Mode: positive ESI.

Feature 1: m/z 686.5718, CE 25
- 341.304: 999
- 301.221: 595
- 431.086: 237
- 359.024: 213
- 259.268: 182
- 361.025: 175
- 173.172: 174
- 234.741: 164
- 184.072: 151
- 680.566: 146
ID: Best ion formula, uncertain: C43H76NO5+. A better scan would help confirm this. Elutes at 1297 s.

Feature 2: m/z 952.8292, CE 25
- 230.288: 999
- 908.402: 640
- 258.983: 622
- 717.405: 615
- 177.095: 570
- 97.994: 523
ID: Best ion formula, uncertain: C61H110NO6+. Some main peaks are unassigned, so the spectrum may be mixed. Elutes at 1350 s.

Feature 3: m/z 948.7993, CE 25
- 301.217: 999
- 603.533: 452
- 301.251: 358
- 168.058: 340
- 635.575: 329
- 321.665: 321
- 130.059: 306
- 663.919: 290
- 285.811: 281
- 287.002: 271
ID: Likely formula C61H102O6 ([M+NH4]+, ion C61H106NO6+). Likely class: Glycerolipids. Confidence 0.81. Elutes at 1380 s.
Assigned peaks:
- 168.058 = C12H8O+•
- 301.217 = C20H29O2+
- 603.533 = C39H71O4+
- 635.575 = C44H75O2+

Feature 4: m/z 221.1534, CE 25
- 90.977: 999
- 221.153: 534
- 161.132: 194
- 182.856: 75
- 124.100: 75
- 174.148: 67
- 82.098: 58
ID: Low-mass fragments fit 161.132 C12H17+. Formula: undetermined. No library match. The spectrum may be mixed. Elutes at 1330 s.

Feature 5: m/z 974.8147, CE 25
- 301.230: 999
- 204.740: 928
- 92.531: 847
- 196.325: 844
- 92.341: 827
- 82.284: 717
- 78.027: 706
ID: Best ion formula, uncertain: C63H108NO6+. A better scan would help confirm this. Some main peaks are unassigned, so the spectrum may be mixed. Elutes at 1351 s.

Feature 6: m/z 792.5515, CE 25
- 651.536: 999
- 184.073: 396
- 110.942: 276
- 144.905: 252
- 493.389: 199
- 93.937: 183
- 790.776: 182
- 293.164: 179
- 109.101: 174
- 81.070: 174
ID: Best ion formula, uncertain: C45H79NO8P+. Likely class: Glycerophospholipids. Confidence 0.87. Elutes at 1333 s.
Assigned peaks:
- 81.070 = C6H9+
- 109.101 = C8H13+
- 184.073 = C5H15NO4P+
- 493.389 = C30H53O5+
- 651.536 = C43H71O4+

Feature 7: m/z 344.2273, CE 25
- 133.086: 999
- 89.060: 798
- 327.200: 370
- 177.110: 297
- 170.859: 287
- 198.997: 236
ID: Likely heptaethylene glycol, OCCOCCOCCOCCOCCOCCOCCO (C14H30O8, [M+NH4]+). A better scan would help confirm this. Confidence 0.90. The spectrum may be mixed. Elutes at 1352 s.
Possible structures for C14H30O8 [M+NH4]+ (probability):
- heptaethylene glycol, OCCOCCOCCOCCOCCOCCOCCO: 0.90
- not listed: 0.10
Assigned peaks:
- 89.060 = C4H9O2+ (*CCOCCO)
- 133.086 = C6H13O3+ (*CCOCCOCCO)

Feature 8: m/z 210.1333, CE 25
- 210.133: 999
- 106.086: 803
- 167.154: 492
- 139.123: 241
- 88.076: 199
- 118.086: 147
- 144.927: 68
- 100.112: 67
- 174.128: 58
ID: Tentatively bis-tris, OCCN(CCO)C(CO)(CO)CO (C8H19NO5, [M+H]+). Confidence 0.62. The spectrum may be mixed. Elutes at 1280 s.
Possible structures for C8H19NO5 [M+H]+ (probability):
- bis-tris, OCCN(CCO)C(CO)(CO)CO: 0.62
- not listed: 0.38
Assigned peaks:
- 88.076 = C4H10NO+
- 100.112 = C6H14N+
- 106.086 = C4H12NO2+
- 118.086 = C5H12NO2+ loss of C3H8O3
- 210.133 = precursor

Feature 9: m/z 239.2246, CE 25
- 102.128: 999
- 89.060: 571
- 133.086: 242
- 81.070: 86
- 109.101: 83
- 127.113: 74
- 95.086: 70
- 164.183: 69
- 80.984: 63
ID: Low-mass fragments fit 102.128 C6H16N+. Formula: undetermined. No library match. The spectrum may be mixed. Elutes at 1310 s.

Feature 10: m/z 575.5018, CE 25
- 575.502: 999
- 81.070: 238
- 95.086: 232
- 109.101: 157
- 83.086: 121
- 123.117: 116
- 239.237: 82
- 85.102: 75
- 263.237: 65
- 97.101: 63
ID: Best ion formula, uncertain: C37H67O4+. The call may need more than this one scan. Confidence 0.82. Elutes at 1265 s.
Assigned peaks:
- 81.070 = C6H9+
- 83.086 = C6H11+
- 85.102 = C6H13+
- 95.086 = C7H11+
- 97.101 = C7H13+
- 109.101 = C8H13+
- 123.117 = C9H15+
- 239.237 = C16H31O+
- 263.237 = C18H31O+
- 575.502 = precursor

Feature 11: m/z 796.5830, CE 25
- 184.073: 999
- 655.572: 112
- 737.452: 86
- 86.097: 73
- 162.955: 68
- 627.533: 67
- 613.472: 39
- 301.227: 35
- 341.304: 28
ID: Best ion formula, uncertain: C45H83NO8P+. Likely class: Glycerophospholipids. Confidence 0.88. Elutes at 1266 s.
Assigned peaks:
- 86.097 = C5H12N+
- 184.073 = C5H15NO4P+
- 627.533 = C41H71O4+

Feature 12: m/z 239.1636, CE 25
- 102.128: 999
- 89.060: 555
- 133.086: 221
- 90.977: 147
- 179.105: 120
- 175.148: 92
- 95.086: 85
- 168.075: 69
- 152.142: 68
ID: Best ion formula, uncertain: C14H23O3+. The call may need more than this one scan. Some main peaks are unassigned, so the spectrum may be mixed. The spectrum may be mixed. Elutes at 1379 s.

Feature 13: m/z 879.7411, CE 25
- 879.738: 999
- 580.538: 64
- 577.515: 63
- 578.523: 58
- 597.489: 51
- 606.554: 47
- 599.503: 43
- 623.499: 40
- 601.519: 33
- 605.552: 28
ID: The ion is C55H100NaO6+. A better scan would help confirm this. Confidence 0.95. Elutes at 1360 s.
Assigned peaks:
- 577.515 = C35H70NaO4+
- 879.738 = precursor

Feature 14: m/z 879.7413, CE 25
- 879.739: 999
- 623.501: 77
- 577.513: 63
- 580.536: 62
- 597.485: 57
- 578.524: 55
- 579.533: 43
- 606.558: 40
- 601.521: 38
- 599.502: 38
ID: Formula: undetermined. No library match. Elutes at 1310 s.

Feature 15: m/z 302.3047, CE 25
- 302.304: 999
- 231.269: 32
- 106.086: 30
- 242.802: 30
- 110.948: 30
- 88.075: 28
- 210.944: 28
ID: The ion is C18H40NO2+. Elutes at 1286 s.

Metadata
Organism: Mus musculus
Acquired on: Thermo Q Exactive Plus Orbitrap
Run details: material: liver; genotype: wild type; treatment: 24 h fasting, no NAC; method: positive mode, reversed phase C18
Study: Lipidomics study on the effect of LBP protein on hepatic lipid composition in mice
